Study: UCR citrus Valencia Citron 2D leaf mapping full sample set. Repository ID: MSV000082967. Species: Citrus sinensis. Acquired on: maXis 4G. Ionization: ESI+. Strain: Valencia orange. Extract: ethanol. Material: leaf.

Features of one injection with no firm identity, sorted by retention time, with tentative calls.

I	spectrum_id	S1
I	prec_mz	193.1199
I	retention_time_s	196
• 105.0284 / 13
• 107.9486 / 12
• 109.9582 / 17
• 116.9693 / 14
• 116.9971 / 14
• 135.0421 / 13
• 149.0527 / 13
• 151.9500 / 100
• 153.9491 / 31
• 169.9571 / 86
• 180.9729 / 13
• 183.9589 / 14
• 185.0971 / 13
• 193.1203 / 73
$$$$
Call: Composition C10H18NaO2+; not identified further. This ion alone may not settle the call. Some main peaks are unassigned, so the spectrum may be mixed.

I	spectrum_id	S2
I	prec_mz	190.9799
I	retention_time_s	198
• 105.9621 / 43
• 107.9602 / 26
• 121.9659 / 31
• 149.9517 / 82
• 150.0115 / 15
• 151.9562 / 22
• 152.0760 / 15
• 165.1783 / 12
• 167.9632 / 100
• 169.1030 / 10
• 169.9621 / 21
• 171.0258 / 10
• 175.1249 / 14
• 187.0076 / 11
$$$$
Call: Likely inorganic or metal-containing ion.

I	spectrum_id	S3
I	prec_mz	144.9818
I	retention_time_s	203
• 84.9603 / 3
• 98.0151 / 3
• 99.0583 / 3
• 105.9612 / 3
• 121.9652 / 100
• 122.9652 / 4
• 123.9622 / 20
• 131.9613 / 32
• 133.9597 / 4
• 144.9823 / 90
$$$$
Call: Likely inorganic or metal-containing ion.

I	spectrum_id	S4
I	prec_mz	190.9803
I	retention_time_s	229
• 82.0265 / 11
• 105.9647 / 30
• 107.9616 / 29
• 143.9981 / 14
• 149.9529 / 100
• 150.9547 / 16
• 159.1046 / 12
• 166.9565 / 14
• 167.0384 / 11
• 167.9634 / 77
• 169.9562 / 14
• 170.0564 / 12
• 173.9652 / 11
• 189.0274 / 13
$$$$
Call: Likely inorganic or metal-containing ion. This scan alone may not settle the call.

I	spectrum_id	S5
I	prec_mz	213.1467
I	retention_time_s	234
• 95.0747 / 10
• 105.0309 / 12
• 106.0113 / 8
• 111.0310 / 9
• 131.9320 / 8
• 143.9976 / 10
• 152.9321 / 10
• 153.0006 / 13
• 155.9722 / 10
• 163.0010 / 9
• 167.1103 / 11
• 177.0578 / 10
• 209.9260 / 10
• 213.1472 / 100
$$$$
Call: Best ion formula, uncertain: C12H21O3+. This scan alone may not settle the call.

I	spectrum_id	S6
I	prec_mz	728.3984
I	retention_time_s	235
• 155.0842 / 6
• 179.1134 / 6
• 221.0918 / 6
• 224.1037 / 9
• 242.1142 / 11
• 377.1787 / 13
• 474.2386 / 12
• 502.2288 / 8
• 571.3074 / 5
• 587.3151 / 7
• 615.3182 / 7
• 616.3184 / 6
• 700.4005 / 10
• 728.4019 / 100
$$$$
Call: Best ion formula, uncertain: C36H54N7O9+.
Possible structures for C36H53N7O9 [M+H]+ (probability): Citrusin III, CC(C)CC1NC(=O)C2CCCN2C(=O)C(CO)NC(=O)CNC(=O)C(Cc2ccc(O)cc2)NC(=O)C2CCCN2C(=O)C(CC(C)C)NC1=O 0.23; CC(C)CC1NC(=O)C(Cc2ccc(O)cc2)NC(=O)CNC(=O)C(CO)NC(=O)C2CCCN2C(=O)C2CCCN2C(=O)C(CC(C)C)NC1=O 0.14; other 0.63
Peak formulas, by exact mass: 728.4019 = C36H54N7O9+ precursor; 700.4005 = C35H54N7O8+ loss of CO; 615.3182 = C35H43N4O6+ loss of CH11N3O3; 502.2288 = C24H32N5O7+; 221.0918 = C11H13N2O3+; 179.1134 = C5H15N4O3+; 155.0842 = C12H11+

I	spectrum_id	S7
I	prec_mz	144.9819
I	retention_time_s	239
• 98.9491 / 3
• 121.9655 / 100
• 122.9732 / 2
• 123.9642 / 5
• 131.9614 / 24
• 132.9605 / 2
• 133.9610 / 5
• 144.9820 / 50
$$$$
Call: Likely inorganic or metal-containing ion.

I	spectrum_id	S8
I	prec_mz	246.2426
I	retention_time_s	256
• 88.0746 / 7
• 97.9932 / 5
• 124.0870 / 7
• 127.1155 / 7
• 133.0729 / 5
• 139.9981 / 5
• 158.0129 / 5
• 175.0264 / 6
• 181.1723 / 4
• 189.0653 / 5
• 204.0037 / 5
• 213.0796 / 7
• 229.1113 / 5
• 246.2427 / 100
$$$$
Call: Best ion formula, uncertain: C14H32NO2+. This scan alone may not settle the call.

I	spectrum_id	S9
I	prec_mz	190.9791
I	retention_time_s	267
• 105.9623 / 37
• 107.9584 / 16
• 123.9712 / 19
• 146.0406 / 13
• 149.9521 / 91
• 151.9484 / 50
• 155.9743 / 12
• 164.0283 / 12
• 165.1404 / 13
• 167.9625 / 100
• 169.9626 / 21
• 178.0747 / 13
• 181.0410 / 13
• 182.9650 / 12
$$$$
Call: Likely inorganic or metal-containing ion. This scan alone may not settle the call.

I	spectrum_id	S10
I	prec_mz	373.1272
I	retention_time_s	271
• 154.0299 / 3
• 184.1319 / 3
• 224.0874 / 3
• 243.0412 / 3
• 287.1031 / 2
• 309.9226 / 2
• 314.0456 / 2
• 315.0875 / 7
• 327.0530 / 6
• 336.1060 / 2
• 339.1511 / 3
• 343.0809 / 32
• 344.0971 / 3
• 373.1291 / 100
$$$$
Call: Likely formula C20H20O7 ([M+H]+, ion C20H21O7+).
Peak formulas, by exact mass: 373.1291 = C20H21O7+ precursor; 343.0809 = C18H15O7+ loss of C2H6; 315.0875 = C17H15O6+ loss of C3H6O

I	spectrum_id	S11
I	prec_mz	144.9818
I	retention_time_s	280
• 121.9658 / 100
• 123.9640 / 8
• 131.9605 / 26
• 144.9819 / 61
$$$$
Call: Likely inorganic or metal-containing ion.

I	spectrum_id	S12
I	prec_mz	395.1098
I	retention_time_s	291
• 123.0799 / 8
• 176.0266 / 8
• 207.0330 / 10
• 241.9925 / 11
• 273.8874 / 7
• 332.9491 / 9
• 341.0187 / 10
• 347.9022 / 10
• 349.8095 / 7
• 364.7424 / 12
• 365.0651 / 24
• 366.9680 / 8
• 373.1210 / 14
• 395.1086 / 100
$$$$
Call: Likely formula C20H20O7 ([M+Na]+, ion C20H20NaO7+).

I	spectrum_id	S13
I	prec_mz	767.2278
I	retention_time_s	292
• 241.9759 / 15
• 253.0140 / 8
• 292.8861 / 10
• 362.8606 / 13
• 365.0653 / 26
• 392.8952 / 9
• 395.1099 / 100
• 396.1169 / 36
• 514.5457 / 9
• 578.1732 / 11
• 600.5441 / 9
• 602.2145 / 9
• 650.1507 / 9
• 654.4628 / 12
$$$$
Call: Best ion formula, uncertain: C40H40NaO14+.

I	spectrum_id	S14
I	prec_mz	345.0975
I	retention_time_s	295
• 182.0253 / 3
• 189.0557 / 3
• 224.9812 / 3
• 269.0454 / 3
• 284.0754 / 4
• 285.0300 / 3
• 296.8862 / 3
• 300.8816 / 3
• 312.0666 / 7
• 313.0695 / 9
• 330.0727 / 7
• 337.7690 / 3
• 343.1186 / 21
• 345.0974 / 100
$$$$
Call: Best ion formula, uncertain: C18H17O7+.

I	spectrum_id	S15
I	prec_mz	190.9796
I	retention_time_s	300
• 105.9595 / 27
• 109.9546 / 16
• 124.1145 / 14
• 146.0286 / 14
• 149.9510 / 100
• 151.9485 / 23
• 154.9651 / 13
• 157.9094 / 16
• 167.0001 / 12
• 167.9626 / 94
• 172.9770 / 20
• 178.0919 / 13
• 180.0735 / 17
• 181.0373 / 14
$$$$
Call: Likely inorganic or metal-containing ion. This scan alone may not settle the call.

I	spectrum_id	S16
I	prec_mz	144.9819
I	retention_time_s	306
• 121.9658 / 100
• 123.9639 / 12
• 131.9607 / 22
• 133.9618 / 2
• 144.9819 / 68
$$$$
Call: Likely inorganic or metal-containing ion.

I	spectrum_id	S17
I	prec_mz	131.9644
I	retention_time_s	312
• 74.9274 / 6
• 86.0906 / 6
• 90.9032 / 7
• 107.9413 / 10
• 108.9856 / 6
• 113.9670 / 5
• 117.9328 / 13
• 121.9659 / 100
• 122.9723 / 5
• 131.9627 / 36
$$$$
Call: Likely inorganic or metal-containing ion.

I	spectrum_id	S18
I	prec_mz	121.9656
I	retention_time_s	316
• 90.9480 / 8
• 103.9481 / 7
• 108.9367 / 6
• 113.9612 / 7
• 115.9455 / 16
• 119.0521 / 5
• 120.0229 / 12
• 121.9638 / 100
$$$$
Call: Likely inorganic or metal-containing ion. This scan alone may not settle the call.

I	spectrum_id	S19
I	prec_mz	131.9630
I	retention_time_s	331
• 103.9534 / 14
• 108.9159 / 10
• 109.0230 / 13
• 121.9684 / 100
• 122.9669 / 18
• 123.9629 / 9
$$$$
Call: Likely inorganic or metal-containing ion. This scan alone may not settle the call.

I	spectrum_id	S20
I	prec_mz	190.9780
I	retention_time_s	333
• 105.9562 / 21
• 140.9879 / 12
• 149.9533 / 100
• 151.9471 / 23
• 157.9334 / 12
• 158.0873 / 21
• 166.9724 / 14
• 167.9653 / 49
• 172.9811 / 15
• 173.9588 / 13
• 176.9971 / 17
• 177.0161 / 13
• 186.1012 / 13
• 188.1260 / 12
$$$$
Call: Likely inorganic or metal-containing ion. This scan alone may not settle the call.

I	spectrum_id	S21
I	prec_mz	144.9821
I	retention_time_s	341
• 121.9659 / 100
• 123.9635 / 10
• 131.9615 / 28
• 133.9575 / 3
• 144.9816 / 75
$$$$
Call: Likely inorganic or metal-containing ion.

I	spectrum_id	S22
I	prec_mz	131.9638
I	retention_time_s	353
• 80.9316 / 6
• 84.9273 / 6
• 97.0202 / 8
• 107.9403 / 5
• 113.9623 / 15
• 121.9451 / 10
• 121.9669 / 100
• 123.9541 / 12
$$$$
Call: Likely inorganic or metal-containing ion. This scan alone may not settle the call.

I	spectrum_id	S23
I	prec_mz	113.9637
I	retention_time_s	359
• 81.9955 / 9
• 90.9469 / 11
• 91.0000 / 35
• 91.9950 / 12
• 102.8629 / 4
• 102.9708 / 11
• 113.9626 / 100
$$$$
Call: Likely inorganic or metal-containing ion. This scan alone may not settle the call.

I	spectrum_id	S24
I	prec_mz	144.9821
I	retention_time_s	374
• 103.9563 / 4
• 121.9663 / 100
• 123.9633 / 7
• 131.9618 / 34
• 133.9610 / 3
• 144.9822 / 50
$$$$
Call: Likely inorganic or metal-containing ion.

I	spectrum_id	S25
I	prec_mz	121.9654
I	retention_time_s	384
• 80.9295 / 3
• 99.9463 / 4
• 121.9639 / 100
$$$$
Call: Likely inorganic or metal-containing ion. This scan alone may not settle the call.

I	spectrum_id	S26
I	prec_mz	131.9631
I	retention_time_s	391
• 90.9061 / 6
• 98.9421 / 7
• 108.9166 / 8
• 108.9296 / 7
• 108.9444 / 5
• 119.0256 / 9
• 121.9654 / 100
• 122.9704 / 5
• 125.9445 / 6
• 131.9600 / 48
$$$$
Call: Likely inorganic or metal-containing ion. This scan alone may not settle the call.

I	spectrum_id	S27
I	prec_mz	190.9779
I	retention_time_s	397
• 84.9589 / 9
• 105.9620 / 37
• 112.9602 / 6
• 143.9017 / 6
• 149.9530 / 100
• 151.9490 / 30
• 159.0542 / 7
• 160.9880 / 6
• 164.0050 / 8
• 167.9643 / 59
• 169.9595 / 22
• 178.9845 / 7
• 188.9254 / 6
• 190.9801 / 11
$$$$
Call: Likely inorganic or metal-containing ion.

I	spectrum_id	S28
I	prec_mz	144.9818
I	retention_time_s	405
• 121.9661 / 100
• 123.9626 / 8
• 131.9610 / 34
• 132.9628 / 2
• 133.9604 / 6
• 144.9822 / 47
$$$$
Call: Likely inorganic or metal-containing ion.

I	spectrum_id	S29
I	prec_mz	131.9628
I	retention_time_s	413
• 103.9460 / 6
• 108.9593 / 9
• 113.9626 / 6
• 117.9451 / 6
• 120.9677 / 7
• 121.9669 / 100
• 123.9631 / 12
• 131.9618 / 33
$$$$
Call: Likely inorganic or metal-containing ion. This scan alone may not settle the call.
